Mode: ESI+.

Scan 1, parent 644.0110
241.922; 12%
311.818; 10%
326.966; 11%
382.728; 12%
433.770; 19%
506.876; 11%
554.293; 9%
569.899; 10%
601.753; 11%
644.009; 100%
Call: Likely inorganic or metal-containing ion. Observed at 16 s.

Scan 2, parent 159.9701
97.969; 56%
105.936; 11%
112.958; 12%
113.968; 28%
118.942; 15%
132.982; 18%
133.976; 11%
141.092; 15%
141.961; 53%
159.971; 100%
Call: Best ion formula, uncertain: C4H2NO4S+. Observed at 17 s.

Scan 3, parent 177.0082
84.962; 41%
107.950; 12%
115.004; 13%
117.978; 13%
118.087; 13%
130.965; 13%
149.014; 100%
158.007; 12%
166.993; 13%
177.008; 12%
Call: Likely iron adduct ion: FeC4H11NO3+. This scan alone may not settle the call. Observed at 18 s.

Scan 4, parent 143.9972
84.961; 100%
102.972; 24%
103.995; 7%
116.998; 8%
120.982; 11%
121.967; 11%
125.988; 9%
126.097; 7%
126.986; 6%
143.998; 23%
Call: Likely inorganic or metal-containing ion. Observed at 19 s.

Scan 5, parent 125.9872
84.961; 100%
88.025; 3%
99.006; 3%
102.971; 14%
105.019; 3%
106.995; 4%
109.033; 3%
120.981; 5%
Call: Likely calcium adduct ion: CaC3H4NO2+. Observed at 21 s.

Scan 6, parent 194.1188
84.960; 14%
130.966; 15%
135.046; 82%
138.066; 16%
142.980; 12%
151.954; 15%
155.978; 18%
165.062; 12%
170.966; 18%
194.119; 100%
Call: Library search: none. No confident formula. Precursor loses C3H9N to 135.046. Observed at 24 s.

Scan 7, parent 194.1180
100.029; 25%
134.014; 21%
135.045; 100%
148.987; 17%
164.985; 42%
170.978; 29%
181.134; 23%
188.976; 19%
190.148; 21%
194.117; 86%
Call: Best ion formula, uncertain: C11H16NO2+. Some main peaks are unassigned, so the spectrum may be mixed. Observed at 25 s.

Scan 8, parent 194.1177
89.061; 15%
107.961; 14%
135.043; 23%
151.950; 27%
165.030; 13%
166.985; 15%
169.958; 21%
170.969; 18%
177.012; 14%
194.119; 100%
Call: Best ion formula, uncertain: C11H16NO2+. Some main peaks are unassigned, so the spectrum may be mixed. Observed at 30 s.

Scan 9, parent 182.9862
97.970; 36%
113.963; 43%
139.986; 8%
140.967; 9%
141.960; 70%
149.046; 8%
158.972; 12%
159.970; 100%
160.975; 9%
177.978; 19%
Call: Likely inorganic or metal-containing ion. Observed at 32 s.

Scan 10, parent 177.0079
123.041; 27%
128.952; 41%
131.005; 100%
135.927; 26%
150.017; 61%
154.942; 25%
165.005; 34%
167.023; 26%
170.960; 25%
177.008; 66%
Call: Likely iron adduct ion: FeC4H11NO3+. This scan alone may not settle the call. Observed at 33 s.

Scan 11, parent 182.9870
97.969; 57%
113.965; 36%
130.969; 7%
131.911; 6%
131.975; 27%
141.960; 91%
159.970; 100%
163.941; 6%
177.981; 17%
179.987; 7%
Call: Likely inorganic or metal-containing ion. Observed at 34 s.

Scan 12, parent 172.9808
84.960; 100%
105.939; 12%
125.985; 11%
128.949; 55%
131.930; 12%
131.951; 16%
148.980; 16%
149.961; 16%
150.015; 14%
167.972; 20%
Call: Likely inorganic or metal-containing ion. Observed at 34 s.

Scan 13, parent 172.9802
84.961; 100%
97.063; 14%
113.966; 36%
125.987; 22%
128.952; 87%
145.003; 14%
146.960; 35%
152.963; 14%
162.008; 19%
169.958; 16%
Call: Likely inorganic or metal-containing ion. Observed at 36 s.

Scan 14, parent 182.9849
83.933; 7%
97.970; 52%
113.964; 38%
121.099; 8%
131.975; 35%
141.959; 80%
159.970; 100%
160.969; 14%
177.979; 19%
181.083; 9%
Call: Likely inorganic or metal-containing ion. Observed at 36 s.

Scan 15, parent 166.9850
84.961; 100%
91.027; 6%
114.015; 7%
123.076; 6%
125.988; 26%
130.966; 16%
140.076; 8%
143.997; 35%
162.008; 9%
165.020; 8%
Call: Likely inorganic or metal-containing ion. Observed at 37 s.

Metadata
MS platform: maXis 4G
Run type: blank
Dataset: Nobel twin study blood plasma
